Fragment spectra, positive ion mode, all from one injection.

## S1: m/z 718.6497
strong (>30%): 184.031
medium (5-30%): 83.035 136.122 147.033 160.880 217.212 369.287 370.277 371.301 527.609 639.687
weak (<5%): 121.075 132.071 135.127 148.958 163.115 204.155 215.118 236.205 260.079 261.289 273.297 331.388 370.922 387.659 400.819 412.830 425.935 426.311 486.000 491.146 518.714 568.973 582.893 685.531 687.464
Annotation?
Ion formula C49H84NO2+; adduct and structure open. This scan alone may not settle the call. Elutes at 2565 s.

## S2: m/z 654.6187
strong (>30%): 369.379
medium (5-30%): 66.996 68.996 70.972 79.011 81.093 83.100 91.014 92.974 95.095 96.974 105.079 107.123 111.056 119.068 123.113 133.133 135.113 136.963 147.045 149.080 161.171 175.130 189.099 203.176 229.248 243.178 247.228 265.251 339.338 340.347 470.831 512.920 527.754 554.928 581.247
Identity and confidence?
Ion formula C44H80NO2+; adduct and structure open. This scan alone may not settle the call. Elutes at 2568 s.

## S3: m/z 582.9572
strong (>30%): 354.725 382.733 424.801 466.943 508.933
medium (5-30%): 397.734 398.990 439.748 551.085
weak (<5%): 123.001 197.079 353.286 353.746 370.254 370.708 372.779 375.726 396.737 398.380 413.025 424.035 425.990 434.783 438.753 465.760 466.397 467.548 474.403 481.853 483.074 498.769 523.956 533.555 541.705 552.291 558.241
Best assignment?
Reads as inorganic or metal-containing ion. Elutes at 2567 s.

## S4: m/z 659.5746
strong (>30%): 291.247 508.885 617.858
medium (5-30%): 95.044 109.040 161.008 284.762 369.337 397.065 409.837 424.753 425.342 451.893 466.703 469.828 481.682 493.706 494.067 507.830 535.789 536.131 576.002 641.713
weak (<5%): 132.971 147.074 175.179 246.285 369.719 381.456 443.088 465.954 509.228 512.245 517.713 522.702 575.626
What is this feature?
Tentative composition C44H76NaO2+. This ion alone may not settle the call. Some main peaks are unassigned, so the spectrum may be mixed. Elutes at 2570 s.

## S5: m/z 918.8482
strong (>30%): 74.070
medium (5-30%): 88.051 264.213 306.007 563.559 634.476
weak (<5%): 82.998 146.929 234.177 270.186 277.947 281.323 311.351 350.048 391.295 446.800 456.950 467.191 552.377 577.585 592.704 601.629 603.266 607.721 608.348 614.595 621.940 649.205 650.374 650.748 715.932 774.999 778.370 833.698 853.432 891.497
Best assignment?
Tentative composition C58H112NO6+. Some main peaks are unassigned, so the spectrum may be mixed. Elutes at 2564 s.

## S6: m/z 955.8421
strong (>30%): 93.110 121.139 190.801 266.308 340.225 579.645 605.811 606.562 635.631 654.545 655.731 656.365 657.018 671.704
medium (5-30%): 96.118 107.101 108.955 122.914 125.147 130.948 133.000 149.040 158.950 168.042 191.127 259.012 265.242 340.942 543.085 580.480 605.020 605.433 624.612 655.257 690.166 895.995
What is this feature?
Tentative composition C60H111N2O6+. This ion alone may not settle the call. Elutes at 2569 s.

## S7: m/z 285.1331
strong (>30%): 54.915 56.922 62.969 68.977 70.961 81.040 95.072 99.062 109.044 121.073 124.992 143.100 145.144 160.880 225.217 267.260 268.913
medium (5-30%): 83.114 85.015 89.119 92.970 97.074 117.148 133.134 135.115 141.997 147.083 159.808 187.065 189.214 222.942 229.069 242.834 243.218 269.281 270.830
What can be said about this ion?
Precursor loses C4H8 to 229.069. Elutes at 2565 s.

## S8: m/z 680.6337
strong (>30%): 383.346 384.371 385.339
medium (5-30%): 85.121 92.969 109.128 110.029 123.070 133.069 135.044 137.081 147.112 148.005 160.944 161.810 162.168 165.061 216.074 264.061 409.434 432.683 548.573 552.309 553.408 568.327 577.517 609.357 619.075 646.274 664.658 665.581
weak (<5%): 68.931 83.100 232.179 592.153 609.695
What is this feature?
Tentative composition C46H82NO2+. Some main peaks are unassigned, so the spectrum may be mixed. Elutes at 2563 s.

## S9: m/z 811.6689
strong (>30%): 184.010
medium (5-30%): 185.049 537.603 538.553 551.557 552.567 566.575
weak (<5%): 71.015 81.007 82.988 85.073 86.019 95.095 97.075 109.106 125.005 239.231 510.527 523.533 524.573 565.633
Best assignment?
Tentative composition C47H92N2O6P+. This scan alone may not settle the call. Elutes at 2565 s.

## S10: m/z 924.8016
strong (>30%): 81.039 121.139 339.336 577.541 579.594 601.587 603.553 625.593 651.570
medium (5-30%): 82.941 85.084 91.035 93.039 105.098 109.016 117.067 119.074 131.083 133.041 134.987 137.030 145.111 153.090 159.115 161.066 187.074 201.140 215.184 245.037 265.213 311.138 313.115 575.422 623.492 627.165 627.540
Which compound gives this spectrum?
Ion formula C59H106NO6+; adduct and structure open. Elutes at 2566 s.

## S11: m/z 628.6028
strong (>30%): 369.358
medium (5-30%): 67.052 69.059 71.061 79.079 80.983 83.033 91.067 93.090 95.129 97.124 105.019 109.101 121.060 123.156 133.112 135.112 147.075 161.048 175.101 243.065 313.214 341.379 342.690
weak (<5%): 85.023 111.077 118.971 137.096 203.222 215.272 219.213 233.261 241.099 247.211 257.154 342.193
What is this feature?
Tentative composition C42H78NO2+. Class: Steroids and steroid derivatives. Elutes at 2572 s.
Annotated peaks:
- 109.101: C8H13+
- 137.096: C9H13O+

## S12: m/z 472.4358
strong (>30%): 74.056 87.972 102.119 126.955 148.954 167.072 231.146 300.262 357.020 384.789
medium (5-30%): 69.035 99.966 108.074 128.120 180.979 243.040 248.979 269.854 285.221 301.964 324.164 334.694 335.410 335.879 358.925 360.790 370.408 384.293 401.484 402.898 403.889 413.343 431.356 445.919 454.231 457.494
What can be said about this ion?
Tentative composition C28H58NO4+. Some main peaks are unassigned, so the spectrum may be mixed. Elutes at 2571 s.

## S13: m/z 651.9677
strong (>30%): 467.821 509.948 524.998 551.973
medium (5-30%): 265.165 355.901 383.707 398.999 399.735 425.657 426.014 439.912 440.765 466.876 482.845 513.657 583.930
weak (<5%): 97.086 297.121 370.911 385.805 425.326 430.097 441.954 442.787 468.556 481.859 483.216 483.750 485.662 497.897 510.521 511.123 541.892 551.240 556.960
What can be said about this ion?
Reads as inorganic or metal-containing ion. Elutes at 2567 s.

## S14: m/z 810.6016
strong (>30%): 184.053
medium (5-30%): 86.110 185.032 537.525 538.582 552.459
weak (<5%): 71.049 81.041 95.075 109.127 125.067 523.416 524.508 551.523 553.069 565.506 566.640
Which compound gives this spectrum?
Tentative composition C46H85NO8P+. Elutes at 2564 s.

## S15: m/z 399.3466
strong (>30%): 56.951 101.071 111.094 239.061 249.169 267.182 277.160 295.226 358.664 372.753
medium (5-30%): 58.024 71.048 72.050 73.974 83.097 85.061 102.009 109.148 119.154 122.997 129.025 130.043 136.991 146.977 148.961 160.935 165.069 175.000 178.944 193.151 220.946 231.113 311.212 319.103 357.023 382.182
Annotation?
Tentative composition C24H47O4+. Some main peaks are unassigned, so the spectrum may be mixed. Elutes at 2572 s.

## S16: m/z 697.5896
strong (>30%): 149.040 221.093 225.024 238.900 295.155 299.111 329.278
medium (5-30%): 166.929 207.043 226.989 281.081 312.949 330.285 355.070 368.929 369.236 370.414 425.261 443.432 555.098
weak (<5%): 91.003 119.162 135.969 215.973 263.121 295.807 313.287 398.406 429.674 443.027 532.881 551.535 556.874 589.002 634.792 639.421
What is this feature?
Ion formula C47H78NaO2+; adduct and structure open. This ion alone may not settle the call. Some main peaks are unassigned, so the spectrum may be mixed. Elutes at 2572 s.

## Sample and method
Species: Homo sapiens
MS platform: Orbitrap Eclipse
Method: MS/MS in quadrupole linear ion trap
Material: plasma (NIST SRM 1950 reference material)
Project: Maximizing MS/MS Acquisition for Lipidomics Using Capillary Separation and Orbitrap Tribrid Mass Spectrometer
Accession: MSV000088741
